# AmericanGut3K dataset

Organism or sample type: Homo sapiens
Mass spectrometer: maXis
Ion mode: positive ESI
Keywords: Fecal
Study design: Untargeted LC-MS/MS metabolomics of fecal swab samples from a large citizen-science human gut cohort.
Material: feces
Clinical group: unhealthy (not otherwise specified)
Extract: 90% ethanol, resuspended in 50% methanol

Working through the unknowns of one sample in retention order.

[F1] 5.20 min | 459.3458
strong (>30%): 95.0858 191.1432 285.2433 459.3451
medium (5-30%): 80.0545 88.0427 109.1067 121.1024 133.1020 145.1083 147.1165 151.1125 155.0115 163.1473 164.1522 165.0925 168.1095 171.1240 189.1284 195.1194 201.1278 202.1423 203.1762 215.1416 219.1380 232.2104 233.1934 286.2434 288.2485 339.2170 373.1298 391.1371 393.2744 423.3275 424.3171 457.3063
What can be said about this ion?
Best ion formula, uncertain: C29H47O4+.
Peaks:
  459.3451 C29H47O4+ (precursor)
  423.3275 C29H43O2+
  285.2433 C17H33O3+
  219.1380 C14H19O2+
  215.1416 C15H19O+
  201.1278 C14H17O+
  191.1432 C13H19O+
  163.1473 C12H19+
  147.1165 C11H15+
  95.0858 C7H11+

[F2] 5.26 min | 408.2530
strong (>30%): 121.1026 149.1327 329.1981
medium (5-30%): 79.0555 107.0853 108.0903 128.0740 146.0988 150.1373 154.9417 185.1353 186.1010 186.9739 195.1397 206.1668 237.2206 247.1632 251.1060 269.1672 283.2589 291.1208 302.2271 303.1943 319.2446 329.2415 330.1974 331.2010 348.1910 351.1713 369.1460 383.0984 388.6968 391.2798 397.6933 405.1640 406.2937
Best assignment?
Best ion formula, uncertain: C26H34NO3+.

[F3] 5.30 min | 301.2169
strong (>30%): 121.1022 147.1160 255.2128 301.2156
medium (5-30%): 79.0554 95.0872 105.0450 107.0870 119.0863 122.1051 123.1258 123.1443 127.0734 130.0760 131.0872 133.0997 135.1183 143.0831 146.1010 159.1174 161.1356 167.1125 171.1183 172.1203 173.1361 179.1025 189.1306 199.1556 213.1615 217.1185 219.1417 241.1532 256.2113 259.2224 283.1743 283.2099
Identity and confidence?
Ion formula C20H29O2+; adduct and structure open. This scan alone may not settle the call.

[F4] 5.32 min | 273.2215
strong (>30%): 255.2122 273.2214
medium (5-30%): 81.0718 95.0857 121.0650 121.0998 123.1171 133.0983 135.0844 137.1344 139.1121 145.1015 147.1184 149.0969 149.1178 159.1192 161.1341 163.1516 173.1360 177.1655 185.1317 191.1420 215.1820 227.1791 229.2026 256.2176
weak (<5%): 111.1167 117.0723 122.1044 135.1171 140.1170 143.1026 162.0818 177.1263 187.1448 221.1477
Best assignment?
Ion formula C19H29O+; adduct and structure open.

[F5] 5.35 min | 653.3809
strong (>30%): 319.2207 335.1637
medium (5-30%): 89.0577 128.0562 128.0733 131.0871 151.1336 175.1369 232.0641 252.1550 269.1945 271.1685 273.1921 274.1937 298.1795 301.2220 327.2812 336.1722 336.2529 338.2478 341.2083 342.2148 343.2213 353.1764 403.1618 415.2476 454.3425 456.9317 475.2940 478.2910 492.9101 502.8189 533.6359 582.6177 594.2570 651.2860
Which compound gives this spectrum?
Best ion formula, uncertain: C40H54NaO6+.
Peaks:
  475.2940 C33H40NaO+
  415.2476 C25H35O5+
  342.2148 C20H31NaO3+•
  336.1722 C22H24O3+•
  335.1637 C22H23O3+
  271.1685 C18H23O2+

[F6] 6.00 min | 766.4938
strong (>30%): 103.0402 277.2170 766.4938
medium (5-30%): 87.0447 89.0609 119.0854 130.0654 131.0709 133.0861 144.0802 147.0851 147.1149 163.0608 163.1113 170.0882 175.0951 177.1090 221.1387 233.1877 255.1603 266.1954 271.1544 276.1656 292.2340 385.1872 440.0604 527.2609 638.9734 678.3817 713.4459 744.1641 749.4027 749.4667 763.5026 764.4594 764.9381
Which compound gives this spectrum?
Best ion formula, uncertain: C38H72NO14+.

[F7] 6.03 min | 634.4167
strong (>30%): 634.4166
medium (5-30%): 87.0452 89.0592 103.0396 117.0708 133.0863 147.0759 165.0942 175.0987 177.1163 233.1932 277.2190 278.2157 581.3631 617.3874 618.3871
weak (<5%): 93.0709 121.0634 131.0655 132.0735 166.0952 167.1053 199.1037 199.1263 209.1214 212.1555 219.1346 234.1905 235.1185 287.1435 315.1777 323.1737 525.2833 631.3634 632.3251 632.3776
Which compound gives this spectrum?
Best ion formula, uncertain: C32H60NO11+.

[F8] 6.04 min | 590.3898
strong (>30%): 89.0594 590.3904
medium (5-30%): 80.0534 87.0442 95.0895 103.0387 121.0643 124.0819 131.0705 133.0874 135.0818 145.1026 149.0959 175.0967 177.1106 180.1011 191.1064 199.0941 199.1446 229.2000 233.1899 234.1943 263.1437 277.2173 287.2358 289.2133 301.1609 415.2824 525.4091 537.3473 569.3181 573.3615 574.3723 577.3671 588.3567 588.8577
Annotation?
Precursor loses NH3 to 573.3615. Small ions: 131.0705 C6H11O3+, 103.0387 C4H7O3+, 89.0594 C4H9O2+, 87.0442 C4H7O2+. Often a marker: 89.0594 (polyethylene glycol unit); isomers are possible.

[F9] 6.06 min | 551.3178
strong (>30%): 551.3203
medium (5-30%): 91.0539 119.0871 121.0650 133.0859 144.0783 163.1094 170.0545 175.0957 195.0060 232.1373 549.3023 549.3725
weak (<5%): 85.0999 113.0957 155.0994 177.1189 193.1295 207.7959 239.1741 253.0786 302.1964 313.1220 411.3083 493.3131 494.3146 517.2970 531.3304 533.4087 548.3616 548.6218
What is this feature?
Small ions: 121.0650 C8H9O+, 91.0539 C7H7+. Often a marker: 91.0539 (benzyl or tropylium); isomers are possible.

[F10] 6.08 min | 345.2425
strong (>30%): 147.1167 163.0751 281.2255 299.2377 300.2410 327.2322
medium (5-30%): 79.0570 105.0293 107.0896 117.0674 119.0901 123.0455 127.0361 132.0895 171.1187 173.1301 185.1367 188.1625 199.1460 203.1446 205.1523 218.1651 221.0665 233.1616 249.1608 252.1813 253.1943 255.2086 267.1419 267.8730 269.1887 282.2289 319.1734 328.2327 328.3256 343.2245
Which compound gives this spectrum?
Ion formula C22H33O3+; adduct and structure open. This scan alone may not settle the call.
Peaks:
  327.2322 C22H31O2+
  299.2377 C21H31O+
  281.2255 C21H29+
  269.1887 C19H25O+
  255.2086 C19H27+
  253.1943 C19H25+
  163.0751 C10H11O2+
  147.1167 C11H15+

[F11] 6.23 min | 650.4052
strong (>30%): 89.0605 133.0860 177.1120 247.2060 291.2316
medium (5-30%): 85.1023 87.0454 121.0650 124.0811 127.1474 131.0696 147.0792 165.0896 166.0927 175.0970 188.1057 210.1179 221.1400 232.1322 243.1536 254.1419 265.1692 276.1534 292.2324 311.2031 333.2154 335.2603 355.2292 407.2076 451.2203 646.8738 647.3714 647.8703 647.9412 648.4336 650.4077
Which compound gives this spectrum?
Best ion formula, uncertain: C30H61NNaO12+. This ion alone may not settle the call.
Peaks:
  650.4077 C30H61NNaO12+ (precursor)
  355.2292 C26H29N+•
  291.2316 C19H31O2+
  247.2060 C17H27O+
  232.1322 C14H18NO2+
  221.1400 C13H19NO2+•
  188.1057 C12H14NO+
  177.1120 C8H17O4+
  175.0970 C8H15O4+
  165.0896 C10H13O2+
  147.0792 C10H11O+
  131.0696 C6H11O3+
  127.1474 C9H19+
  121.0650 C8H9O+
  89.0605 C4H9O2+

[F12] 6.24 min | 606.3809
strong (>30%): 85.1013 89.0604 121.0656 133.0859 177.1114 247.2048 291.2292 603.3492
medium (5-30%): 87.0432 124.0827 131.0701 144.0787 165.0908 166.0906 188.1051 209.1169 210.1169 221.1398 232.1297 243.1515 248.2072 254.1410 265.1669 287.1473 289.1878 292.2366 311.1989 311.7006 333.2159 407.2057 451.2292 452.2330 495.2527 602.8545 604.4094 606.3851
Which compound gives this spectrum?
Small ions: 89.0604 C4H9O2+, 87.0432 C4H7O2+, 85.1013 C6H13+. Often a marker: 89.0604 (polyethylene glycol unit); isomers are possible.

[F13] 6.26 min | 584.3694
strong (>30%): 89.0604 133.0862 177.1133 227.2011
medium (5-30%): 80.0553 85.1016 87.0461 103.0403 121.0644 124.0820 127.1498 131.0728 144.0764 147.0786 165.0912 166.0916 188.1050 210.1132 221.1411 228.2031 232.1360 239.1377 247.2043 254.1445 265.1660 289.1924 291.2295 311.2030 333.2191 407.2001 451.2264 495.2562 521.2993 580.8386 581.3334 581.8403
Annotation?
Small ions: 89.0604 C4H9O2+, 85.1016 C6H13+. Often a marker: 89.0604 (polyethylene glycol unit); isomers are possible.

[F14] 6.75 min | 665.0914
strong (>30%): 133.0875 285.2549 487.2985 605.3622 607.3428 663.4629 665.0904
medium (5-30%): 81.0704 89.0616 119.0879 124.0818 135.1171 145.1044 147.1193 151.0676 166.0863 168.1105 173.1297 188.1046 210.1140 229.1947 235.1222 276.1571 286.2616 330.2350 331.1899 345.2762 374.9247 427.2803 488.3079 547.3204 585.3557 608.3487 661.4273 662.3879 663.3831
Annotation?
Small ions: 135.1171 C10H15+, 81.0704 C6H9+.

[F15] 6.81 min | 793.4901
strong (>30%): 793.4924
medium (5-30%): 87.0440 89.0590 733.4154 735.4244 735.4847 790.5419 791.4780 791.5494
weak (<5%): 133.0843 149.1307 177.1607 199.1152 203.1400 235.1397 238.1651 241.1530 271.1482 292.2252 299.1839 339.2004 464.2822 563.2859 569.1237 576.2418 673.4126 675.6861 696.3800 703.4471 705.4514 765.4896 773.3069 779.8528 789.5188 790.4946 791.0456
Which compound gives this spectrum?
Best ion formula, uncertain: C38H74NaO15+. This ion alone may not settle the call.
